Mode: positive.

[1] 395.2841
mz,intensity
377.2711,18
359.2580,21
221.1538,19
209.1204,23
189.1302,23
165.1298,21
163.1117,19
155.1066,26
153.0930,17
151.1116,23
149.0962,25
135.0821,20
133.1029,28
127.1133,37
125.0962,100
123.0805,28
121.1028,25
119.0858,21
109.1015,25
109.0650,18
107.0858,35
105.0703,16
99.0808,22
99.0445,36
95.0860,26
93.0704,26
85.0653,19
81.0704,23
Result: Fragments with one fitting formula: 155.1066 C9H15O2+, 149.0962 C10H13O+, 109.1015 C8H13+, 107.0858 C8H11+, 99.0445 C5H7O2+, 95.0860 C7H11+, 93.0704 C7H9+, 81.0704 C6H9+. tR 275 s.

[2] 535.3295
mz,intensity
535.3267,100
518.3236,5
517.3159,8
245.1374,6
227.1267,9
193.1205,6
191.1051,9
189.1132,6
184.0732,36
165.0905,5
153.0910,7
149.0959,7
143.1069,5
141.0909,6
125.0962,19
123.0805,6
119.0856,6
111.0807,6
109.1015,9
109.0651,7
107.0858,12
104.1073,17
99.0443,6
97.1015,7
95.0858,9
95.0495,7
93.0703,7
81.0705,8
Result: Fragments with one fitting formula: 109.1015 C8H13+, 109.0651 C7H9O+, 107.0858 C8H11+, 104.1073 C5H14NO+, 97.1015 C7H13+, 95.0858 C7H11+, 93.0703 C7H9+, 81.0705 C6H9+. Commonly read as 104.1073 (choline), though other structures fit. tR 277 s.

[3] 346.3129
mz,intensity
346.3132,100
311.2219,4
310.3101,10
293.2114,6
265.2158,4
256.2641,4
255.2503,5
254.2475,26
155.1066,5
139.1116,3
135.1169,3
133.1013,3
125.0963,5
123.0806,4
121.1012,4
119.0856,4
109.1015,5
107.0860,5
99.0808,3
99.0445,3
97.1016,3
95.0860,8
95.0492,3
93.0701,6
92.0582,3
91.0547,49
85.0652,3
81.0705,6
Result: Fragments with one fitting formula: 135.1169 C10H15+, 119.0856 C9H11+, 109.1015 C8H13+, 107.0860 C8H11+, 95.0860 C7H11+, 93.0701 C7H9+, 91.0547 C7H7+, 81.0705 C6H9+. Commonly read as 91.0547 (benzyl or tropylium), though other structures fit. tR 278 s.

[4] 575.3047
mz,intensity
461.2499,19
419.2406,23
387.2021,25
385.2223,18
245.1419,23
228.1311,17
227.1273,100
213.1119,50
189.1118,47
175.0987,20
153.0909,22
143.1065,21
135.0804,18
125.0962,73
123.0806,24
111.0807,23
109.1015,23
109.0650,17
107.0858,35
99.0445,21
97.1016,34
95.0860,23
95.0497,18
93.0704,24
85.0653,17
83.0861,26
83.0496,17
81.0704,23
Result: Tentative composition C28H47O12+. tR 279 s.

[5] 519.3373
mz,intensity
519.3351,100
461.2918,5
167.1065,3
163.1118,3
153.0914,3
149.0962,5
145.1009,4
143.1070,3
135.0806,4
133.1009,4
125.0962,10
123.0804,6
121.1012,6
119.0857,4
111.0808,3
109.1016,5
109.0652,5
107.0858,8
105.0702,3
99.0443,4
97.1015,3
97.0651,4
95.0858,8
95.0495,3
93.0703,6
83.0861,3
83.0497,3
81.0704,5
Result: Fragments with one fitting formula: 149.0962 C10H13O+, 133.1009 C10H13+, 109.1016 C8H13+, 109.0652 C7H9O+, 107.0858 C8H11+, 95.0858 C7H11+, 93.0703 C7H9+, 81.0704 C6H9+. tR 281 s.

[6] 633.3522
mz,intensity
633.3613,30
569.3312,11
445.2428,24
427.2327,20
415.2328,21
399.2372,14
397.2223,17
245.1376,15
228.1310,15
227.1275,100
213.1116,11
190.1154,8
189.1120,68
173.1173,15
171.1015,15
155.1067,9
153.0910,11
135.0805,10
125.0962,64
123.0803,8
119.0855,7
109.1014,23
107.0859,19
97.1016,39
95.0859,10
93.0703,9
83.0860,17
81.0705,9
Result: Fragments with one fitting formula: 173.1173 C9H17O3+, 171.1015 C9H15O3+, 155.1067 C9H15O2+, 109.1014 C8H13+, 107.0859 C8H11+, 97.1016 C7H13+, 95.0859 C7H11+, 83.0860 C6H11+. tR 281 s.

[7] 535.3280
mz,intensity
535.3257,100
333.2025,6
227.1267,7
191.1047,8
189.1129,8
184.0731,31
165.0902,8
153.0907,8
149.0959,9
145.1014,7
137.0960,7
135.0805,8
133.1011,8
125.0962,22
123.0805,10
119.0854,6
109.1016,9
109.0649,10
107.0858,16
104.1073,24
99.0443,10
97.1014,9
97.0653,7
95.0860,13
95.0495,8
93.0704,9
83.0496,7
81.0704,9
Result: Fragments with one fitting formula: 149.0959 C10H13O+, 109.1016 C8H13+, 109.0649 C7H9O+, 107.0858 C8H11+, 104.1073 C5H14NO+, 99.0443 C5H7O2+, 95.0860 C7H11+, 81.0704 C6H9+. Commonly read as 104.1073 (choline), though other structures fit. Candidate ion formulas, none certain: C31H43N4O4+ (score 0.17, explains 100%). tR 283 s.

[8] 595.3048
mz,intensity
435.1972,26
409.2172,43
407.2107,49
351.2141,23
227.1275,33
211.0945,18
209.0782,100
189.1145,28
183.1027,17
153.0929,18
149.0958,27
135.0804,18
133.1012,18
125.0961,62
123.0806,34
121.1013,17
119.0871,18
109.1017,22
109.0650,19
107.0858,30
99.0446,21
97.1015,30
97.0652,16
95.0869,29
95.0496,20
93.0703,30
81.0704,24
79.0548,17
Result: Fragments with one fitting formula: 109.1017 C8H13+, 109.0650 C7H9O+, 107.0858 C8H11+, 99.0446 C5H7O2+, 97.1015 C7H13+, 95.0496 C6H7O+, 93.0703 C7H9+, 81.0704 C6H9+. tR 283 s.

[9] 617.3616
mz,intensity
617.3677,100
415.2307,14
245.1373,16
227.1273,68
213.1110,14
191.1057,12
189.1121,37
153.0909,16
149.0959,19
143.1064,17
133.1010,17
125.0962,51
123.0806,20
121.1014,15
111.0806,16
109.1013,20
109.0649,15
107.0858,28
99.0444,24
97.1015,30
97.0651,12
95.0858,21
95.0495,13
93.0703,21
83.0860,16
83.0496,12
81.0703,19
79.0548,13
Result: Fragments with one fitting formula: 149.0959 C10H13O+, 109.1013 C8H13+, 107.0858 C8H11+, 99.0444 C5H7O2+, 97.1015 C7H13+, 95.0858 C7H11+, 93.0703 C7H9+, 81.0703 C6H9+. Candidate ion formulas, none certain: C42H49O4+ (score 0.34, explains 96%). tR 284 s.

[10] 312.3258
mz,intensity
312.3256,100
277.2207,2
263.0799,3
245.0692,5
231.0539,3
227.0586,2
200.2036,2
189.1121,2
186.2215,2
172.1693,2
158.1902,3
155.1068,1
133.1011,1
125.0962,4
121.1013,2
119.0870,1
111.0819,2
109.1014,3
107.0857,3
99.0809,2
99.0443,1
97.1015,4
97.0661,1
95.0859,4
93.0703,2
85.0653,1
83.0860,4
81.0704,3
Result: Tentative composition C20H42NO+. A better scan would help confirm this. tR 284 s.

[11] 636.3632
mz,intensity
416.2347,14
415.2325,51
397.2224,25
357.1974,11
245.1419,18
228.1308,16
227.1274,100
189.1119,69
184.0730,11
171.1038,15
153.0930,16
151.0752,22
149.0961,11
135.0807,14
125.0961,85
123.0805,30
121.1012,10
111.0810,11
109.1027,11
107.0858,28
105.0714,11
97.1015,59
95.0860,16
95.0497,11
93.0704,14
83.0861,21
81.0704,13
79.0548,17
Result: Fragments with one fitting formula: 107.0858 C8H11+, 97.1015 C7H13+, 95.0860 C7H11+, 95.0497 C6H7O+, 93.0704 C7H9+, 83.0861 C6H11+, 81.0704 C6H9+, 79.0548 C6H7+. Candidate ion formulas, none certain: C34H51N3NaO7+ (score 0.15, explains 96%). tR 286 s.

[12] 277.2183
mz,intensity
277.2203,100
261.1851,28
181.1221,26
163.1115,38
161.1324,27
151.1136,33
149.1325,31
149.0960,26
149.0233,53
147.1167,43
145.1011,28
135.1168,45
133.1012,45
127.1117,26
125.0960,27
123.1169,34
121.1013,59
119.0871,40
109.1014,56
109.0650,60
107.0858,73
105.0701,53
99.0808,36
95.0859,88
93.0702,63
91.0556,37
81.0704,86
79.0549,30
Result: Fragments with one fitting formula: 109.1014 C8H13+, 109.0650 C7H9O+, 107.0858 C8H11+, 105.0701 C8H9+, 99.0808 C6H11O+, 95.0859 C7H11+, 93.0702 C7H9+, 81.0704 C6H9+. tR 288 s.

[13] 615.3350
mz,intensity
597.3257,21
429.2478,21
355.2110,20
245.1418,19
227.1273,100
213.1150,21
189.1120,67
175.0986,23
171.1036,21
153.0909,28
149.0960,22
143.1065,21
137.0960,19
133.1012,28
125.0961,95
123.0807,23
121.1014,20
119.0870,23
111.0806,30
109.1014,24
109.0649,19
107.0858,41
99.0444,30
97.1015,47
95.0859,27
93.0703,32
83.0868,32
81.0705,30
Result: Neutral losses: H2O to 597.3257. Tentative composition C29H52NaO12+. Another ion of the same compound would help confirm this. tR 290 s.

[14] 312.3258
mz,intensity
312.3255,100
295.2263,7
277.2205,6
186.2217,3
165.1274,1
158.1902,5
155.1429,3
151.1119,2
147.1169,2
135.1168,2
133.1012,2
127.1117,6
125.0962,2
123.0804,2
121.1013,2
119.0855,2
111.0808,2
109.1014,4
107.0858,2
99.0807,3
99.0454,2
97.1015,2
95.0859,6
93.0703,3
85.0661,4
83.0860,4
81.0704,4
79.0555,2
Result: The ion is C20H42NO+. A better scan would help confirm this. tR 290 s.

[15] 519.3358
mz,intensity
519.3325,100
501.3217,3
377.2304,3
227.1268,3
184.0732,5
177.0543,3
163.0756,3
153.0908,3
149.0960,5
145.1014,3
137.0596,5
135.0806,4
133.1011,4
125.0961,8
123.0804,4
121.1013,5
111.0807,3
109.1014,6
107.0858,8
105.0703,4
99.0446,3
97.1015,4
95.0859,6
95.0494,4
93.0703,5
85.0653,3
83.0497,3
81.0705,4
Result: Fragments with one fitting formula: 149.0960 C10H13O+, 109.1014 C8H13+, 107.0858 C8H11+, 97.1015 C7H13+, 95.0859 C7H11+, 95.0494 C6H7O+, 93.0703 C7H9+, 81.0705 C6H9+. Candidate ion formulas, none certain: C27H51O7S+ (score 0.13, explains 96%). tR 293 s.

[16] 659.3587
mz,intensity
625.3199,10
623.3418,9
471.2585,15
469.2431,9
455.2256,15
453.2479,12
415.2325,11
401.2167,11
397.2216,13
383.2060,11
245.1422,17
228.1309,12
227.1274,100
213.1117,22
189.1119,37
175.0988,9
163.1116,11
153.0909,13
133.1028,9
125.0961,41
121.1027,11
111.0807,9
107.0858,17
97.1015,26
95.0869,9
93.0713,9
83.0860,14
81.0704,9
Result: Fragments with one fitting formula: 163.1116 C11H15O+, 111.0807 C7H11O+, 107.0858 C8H11+, 97.1015 C7H13+, 83.0860 C6H11+, 81.0704 C6H9+. tR 293 s.

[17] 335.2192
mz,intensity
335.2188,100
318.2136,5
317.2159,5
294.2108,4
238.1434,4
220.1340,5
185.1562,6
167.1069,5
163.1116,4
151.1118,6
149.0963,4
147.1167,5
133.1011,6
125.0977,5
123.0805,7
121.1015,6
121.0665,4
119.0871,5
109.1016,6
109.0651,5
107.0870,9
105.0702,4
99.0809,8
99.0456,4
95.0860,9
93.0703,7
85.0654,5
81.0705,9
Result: Tentative composition C18H32NaO4+. A better scan would help confirm this. tR 294 s.

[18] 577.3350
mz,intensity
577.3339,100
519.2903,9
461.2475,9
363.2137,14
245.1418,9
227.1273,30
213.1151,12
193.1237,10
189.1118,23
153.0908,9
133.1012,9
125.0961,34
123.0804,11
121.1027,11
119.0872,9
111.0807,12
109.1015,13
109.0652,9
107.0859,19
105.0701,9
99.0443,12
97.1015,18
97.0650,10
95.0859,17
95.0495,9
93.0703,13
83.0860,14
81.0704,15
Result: Tentative composition C30H50NaO9+. Another ion of the same compound would help confirm this. tR 295 s.

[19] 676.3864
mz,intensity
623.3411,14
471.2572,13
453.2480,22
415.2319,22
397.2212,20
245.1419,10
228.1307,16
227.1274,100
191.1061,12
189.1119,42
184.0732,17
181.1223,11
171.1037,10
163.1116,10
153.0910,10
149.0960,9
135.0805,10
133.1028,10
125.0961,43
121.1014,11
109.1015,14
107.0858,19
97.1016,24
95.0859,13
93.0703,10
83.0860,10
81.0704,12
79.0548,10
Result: Fragments with one fitting formula: 163.1116 C11H15O+, 109.1015 C8H13+, 107.0858 C8H11+, 97.1016 C7H13+, 95.0859 C7H11+, 93.0703 C7H9+, 83.0860 C6H11+, 81.0704 C6H9+. tR 296 s.

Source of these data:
Source given for the study: drinking fountain
MS platform: Q Exactive
Preparation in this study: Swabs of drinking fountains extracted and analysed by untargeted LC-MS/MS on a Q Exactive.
Setting: public drinking fountain
Material: drinking fountain swab
Dataset: Wide MS Course Human Habitat Group 5
